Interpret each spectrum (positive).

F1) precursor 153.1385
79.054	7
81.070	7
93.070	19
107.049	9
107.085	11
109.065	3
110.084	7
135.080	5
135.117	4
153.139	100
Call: Tentative composition C9H17N2+. RT 1.8 min.
Annotated peaks: m/z 79.054 C6H7+; m/z 81.070 C6H9+; m/z 93.070 C7H9+; m/z 107.085 C8H11+; m/z 153.139 C9H17N2+ (precursor)

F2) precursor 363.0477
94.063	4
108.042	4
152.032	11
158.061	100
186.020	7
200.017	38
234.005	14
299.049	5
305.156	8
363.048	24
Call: [M+Na]+ of C11H20N2O4S3, probably Thujan-3-ol, CC(=O)NC(CSC(S)=NCCCC[S+](C)[O-])C(=O)O. Likely class: Carboxylic acids and derivatives. RT 2.1 min.
Ranked candidates for C11H20N2O4S3 [M+Na]+: Thujan-3-ol, CC(=O)NC(CSC(S)=NCCCC[S+](C)[O-])C(=O)O (74%); something else (26%)
Annotated peaks: m/z 152.032 C5H7NNaO3+; m/z 200.017 C6H11NNaOS2+; m/z 234.005 C6H13NNaOS3+; m/z 299.049 C10H16N2NaO3S2+; m/z 363.048 C11H20N2NaO4S3+ (precursor)

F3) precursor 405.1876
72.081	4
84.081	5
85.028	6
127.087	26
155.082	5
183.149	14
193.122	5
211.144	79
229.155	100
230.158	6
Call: Mass differences fit C6H8O6 to 229.155. By mass alone: 127.087 C6H11N2O+, 85.028 C4H5O2+, 84.081 C5H10N+. Candidate ion formulas, none certain: C18H25N6O5+ (score 0.28, explains 93%); C18H33N2O4S2+ (score 0.24, explains 93%). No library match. RT 2.2 min.

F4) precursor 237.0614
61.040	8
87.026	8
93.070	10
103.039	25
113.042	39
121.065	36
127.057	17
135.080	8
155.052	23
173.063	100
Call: Candidate ion formulas, none certain: C9H17O3S2+ (score 0.81, explains 80%). The first would be C9H16O3S2 as [M+H]+. Assuming C9H17O3S2+: assigned ions: 173.063 C8H13O2S+, 155.052 C8H11OS+, 135.080 C9H11O+, 127.057 C7H11S+, 121.065 C8H9O+, 113.042 C6H9S+, 103.039 C4H7O3+, 93.070 C7H9+, 87.026 C4H7S+. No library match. RT 1.9 min.

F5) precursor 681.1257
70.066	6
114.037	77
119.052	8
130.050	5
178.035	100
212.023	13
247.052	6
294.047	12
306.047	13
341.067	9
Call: By mass alone: 130.050 C5H8NO3+, 70.066 C4H8N+. Formula: undetermined. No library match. RT 2.2 min.

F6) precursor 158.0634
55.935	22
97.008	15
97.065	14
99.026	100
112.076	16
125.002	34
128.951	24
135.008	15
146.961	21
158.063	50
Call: By mass alone: 112.076 C6H10NO+, 97.065 C6H9O+. Formula: undetermined. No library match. RT 1.8 min.

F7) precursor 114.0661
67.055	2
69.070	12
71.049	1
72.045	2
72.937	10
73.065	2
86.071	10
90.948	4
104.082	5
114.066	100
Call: Tentative composition C4H8N3O+. A better scan would help confirm this. RT 1.8 min.

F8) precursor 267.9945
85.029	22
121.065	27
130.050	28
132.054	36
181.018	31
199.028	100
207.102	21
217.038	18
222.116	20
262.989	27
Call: Formula: undetermined. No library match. RT 1.8 min.

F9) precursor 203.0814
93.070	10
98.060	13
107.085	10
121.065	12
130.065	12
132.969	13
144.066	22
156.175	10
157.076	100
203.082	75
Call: Ion C11H11N2O2+, likely [M+H]+ of C11H10N2O2; structure open. RT 2.0 min.
Annotated peaks: m/z 93.070 C7H9+; m/z 98.060 C5H8NO+; m/z 107.085 C8H11+; m/z 121.065 C8H9O+; m/z 130.065 C9H8N+; m/z 157.076 C10H9N2+; m/z 203.082 C11H11N2O2+ (precursor)

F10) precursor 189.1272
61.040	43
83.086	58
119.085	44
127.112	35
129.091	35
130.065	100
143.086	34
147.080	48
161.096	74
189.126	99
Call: Mass differences fit C2H4 to 161.096, C3H6 to 147.080, C2H6O to 143.086. By mass alone: 143.086 C11H11+, 130.065 C9H8N+, 119.085 C9H11+, 83.086 C6H11+. Formula: undetermined. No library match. RT 2.3 min.

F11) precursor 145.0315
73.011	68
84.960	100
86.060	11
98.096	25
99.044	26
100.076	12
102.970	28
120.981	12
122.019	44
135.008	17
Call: Ion formula C6H9O2S+; adduct and structure open. Possibly formed in the source. Much of the strong signal is not assigned to this ion. RT 1.8 min.

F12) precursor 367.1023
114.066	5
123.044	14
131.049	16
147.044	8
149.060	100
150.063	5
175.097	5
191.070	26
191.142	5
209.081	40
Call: Tentative composition C17H19O9+. RT 2.0 min.
Annotated peaks: m/z 123.044 C7H7O2+; m/z 131.049 C9H7O+; m/z 147.044 C9H7O2+; m/z 149.060 C9H9O2+; m/z 191.070 C11H11O3+; m/z 209.081 C11H13O4+

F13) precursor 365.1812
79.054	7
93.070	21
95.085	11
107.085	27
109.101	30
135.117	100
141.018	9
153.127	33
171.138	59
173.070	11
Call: Ion C16H29O9+, likely [M+H]+ of C16H28O9; structure open. RT 1.9 min.
Annotated peaks: m/z 79.054 C6H7+; m/z 93.070 C7H9+; m/z 95.085 C7H11+; m/z 107.085 C8H11+; m/z 109.101 C8H13+; m/z 135.117 C10H15+; m/z 141.018 C6H5O4+; m/z 153.127 C10H17O+; m/z 171.138 C10H19O2+

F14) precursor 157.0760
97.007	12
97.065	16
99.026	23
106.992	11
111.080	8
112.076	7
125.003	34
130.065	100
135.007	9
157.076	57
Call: Tentative composition C10H9N2+. Possibly formed in the source. RT 1.9 min.
Annotated peaks: m/z 130.065 C9H8N+; m/z 157.076 C10H9N2+ (precursor)

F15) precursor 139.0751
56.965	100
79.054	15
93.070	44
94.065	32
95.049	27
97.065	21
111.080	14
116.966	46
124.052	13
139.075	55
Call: Ion formula C8H11O2+; adduct and structure open. RT 2.2 min.

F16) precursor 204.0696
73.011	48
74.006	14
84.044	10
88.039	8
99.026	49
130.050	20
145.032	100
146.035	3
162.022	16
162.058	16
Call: Tentatively N-acetyl-S-allylcysteine, C=CCSCC(NC(C)=O)C(=O)O (C8H13NO3S, [M+H]+). Likely class: Carboxylic acids and derivatives. RT 1.7 min.
Ranked candidates for C8H13NO3S [M+H]+: N-acetyl-S-allylcysteine, C=CCSCC(NC(C)=O)C(=O)O (53%); something else (47%)
Annotated peaks: m/z 73.011 C3H5S+; m/z 74.006 C2H4NS+; m/z 84.044 C4H6NO+; m/z 88.039 C3H6NO2+; m/z 99.026 C5H7S+; m/z 130.050 C5H8NO3+; m/z 145.032 C6H9O2S+; m/z 162.022 C5H8NO3S+; m/z 162.058 C6H12NO2S+

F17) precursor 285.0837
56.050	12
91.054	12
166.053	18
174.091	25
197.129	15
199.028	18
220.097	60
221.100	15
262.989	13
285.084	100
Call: Likely metal adduct ion. RT 2.0 min.

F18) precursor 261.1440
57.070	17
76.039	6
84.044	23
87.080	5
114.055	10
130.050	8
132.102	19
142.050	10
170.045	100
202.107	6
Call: Ion formula C11H21N2O5+; adduct and structure open. Much of the strong signal is not assigned to this ion. RT 2.2 min.

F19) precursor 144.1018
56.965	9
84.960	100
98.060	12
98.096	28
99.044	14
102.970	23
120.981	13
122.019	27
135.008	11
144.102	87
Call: Tentative composition C7H14NO2+. Much of the strong signal is not assigned to this ion. RT 1.9 min.

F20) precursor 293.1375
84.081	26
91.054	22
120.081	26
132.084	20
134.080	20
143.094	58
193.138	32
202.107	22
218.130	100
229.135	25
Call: By mass alone: 120.081 C8H10N+, 91.054 C7H7+, 84.081 C5H10N+. Formula: undetermined. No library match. RT 2.2 min.

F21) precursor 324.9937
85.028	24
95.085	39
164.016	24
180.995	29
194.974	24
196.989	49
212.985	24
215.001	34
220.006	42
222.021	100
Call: Likely iron adduct ion: FeC11H13N2O4S+. RT 1.8 min.

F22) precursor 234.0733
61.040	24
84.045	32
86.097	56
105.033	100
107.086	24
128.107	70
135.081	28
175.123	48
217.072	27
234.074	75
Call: Ion formula C10H13NNaO4+; adduct and structure open. This ion alone may not settle the call. RT 2.0 min.

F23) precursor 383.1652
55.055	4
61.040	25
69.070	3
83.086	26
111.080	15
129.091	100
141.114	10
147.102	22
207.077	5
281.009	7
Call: By mass alone: 147.102 C7H15O3+, 141.114 C6H13N4+, 129.091 C7H13O2+, 111.080 C7H11O+, 83.086 C6H11+. Candidate ion formulas, none certain: C14H27N2O10+ (score 0.31, explains 81%). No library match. RT 1.7 min.

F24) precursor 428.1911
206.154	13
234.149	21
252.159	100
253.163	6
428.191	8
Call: Tentative composition C20H30NO9+. RT 2.0 min.
Annotated peaks: m/z 206.154 C13H20NO+; m/z 234.149 C14H20NO2+; m/z 252.159 C14H22NO3+; m/z 428.191 C20H30NO9+ (precursor)

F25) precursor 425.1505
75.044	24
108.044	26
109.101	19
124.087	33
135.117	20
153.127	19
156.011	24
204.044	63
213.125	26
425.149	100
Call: Ion C18H25N4O6S+, likely [M+H]+ of C18H24N4O6S; structure open. RT 2.2 min.
Ranked candidates for C18H24N4O6S [M+H]+: Cc1cc(C)nc(NS(=O)(=O)c2ccc(NC3OC(C)C(O)C(O)C3O)cc2)n1 (in silico) (21%); something else (79%)
Annotated peaks: m/z 75.044 C3H7O2+; m/z 108.044 C6H6NO+; m/z 109.101 C8H13+; m/z 124.087 C6H10N3+; m/z 135.117 C10H15+; m/z 153.127 C10H17O+; m/z 156.011 C6H6NO2S+; m/z 425.149 C18H25N4O6S+ (precursor)

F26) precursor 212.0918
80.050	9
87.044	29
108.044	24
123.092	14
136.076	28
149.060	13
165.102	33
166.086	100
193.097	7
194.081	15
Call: Ion C10H14NO4+, likely [M+H]+ of C10H13NO4; structure open. RT 2.0 min.
Ranked candidates for C10H13NO4 [M+H]+: methyldopa, CC(N)(Cc1ccc(O)c(O)c1)C(=O)O (17%); 5-hydroxy-3-methyl-tyrosine, Cc1cc(CC(N)C(=O)O)cc(O)c1O (3%); something else (80%)
Annotated peaks: m/z 80.050 C5H6N+; m/z 87.044 C4H7O2+; m/z 108.044 C6H6NO+; m/z 136.076 C8H10NO+; m/z 149.060 C9H9O2+; m/z 166.086 C9H12NO2+; m/z 194.081 C10H12NO3+

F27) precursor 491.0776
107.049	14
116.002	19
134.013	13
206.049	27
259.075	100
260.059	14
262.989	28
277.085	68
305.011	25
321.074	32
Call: By mass alone: 107.049 C7H7O+. Formula: undetermined. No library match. RT 1.7 min.

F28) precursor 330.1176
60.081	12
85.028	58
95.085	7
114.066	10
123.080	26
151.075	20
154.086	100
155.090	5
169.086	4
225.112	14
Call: Ion C14H20NO8+, likely [M+H]+ of C14H19NO8; structure open. RT 2.3 min.
Annotated peaks: m/z 60.081 C3H10N+; m/z 85.028 C4H5O2+; m/z 95.085 C7H11+; m/z 123.080 C8H11O+; m/z 151.075 C9H11O2+; m/z 154.086 C8H12NO2+; m/z 169.086 C9H13O3+; m/z 225.112 C12H17O4+

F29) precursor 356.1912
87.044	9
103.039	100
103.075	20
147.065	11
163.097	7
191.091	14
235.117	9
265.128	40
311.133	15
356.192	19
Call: [M+NH4]+ of C14H26O9, probably CCOC(=O)COCCOCCOCCOCCOCC(=O)O. Likely class: Carboxylic acids and derivatives. RT 1.6 min.
Ranked candidates for C14H26O9 [M+NH4]+: CCOC(=O)COCCOCCOCCOCCOCC(=O)O (70%); something else (30%)
Annotated peaks: m/z 87.044 C4H7O2+; m/z 103.039 C4H7O3+; m/z 103.075 C5H11O2+; m/z 147.065 C6H11O4+; m/z 163.097 C7H15O4+; m/z 191.091 C8H15O5+; m/z 235.117 C10H19O6+; m/z 265.128 C11H21O7+; m/z 311.133 C12H23O9+; m/z 356.192 C14H30NO9+ (precursor)

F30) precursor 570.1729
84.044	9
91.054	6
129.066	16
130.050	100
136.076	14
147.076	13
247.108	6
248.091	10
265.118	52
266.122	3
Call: By mass alone: 147.076 C5H11N2O3+, 136.076 C8H10NO+, 130.050 C5H8NO3+, 129.066 C5H9N2O2+, 91.054 C7H7+, 84.044 C4H6NO+. Formula: undetermined. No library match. RT 1.7 min.

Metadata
Sample origin: Homo sapiens
Instrument: Q Exactive
Material: urine
Method: C18 RP-UHPLC, positive mode, Q Exactive
Study: IIN - Seed Urine Data
